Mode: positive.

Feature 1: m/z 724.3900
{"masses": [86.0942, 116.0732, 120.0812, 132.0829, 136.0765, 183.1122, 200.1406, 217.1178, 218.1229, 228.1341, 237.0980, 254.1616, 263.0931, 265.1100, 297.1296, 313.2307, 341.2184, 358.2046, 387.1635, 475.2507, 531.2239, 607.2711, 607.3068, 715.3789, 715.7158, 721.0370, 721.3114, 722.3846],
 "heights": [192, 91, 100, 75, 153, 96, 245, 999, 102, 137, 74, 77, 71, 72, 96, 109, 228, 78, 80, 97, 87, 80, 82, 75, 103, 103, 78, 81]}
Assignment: Low-mass fragments fit 136.0765 C8H10NO+, 120.0812 C8H10N+. No formula scored well. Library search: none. RT = 278 s

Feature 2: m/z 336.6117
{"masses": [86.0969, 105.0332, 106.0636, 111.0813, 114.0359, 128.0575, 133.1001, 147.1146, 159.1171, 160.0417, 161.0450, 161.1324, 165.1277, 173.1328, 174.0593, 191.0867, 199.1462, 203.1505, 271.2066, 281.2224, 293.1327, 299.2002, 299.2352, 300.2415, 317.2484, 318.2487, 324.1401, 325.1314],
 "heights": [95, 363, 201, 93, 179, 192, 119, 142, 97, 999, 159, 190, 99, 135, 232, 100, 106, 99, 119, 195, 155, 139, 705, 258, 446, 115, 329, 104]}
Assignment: Low-mass fragments fit 111.0813 C7H11O+, 86.0969 C5H12N+. No formula scored well. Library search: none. RT = 281 s

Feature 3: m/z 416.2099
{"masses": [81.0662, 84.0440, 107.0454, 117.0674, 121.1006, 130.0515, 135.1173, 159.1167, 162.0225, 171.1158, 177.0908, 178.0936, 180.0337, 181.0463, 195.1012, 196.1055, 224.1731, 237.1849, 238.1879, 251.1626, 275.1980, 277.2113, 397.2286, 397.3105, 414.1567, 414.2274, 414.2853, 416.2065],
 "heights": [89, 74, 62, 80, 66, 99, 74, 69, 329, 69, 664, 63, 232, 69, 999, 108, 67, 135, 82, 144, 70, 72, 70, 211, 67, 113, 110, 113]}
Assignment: Low-mass fragments fit 159.1167 C12H15+, 135.1173 C10H15+, 121.1006 C9H13+, 84.0440 C4H6NO+. No formula scored well. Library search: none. RT = 282 s

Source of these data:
Organism or sample type: Mus musculus
Acquired on: maXis
Study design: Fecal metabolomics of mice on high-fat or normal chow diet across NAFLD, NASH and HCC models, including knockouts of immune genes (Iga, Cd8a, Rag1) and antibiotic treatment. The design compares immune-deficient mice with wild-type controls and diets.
Treatment: high-fat diet
Material: feces
Health: NASH, obesity, HCC, ABX
Method: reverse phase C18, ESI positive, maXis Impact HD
Extract: ethanol-water (9:1)
Time: 11 months
Strain: C57Bl/6
Antibiotics: ampicillin, vancomycin, neomycin, metronidazole
Project: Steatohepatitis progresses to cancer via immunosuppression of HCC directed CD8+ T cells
